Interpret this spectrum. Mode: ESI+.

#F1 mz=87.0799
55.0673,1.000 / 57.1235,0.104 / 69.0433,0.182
Tentative composition C5H11O+. This scan alone may not settle the call. Some main peaks are unassigned, so the spectrum may be mixed. tR 13.4 min.

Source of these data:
Mass spectrometer: LTQ Orbitrap Velos (Thermo Scientific)
Preparation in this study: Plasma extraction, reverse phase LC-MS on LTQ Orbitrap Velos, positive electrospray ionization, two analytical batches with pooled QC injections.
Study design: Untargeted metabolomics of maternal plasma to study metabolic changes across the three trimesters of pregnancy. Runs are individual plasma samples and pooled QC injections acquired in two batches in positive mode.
This injection: run type: pooled QC
Dataset: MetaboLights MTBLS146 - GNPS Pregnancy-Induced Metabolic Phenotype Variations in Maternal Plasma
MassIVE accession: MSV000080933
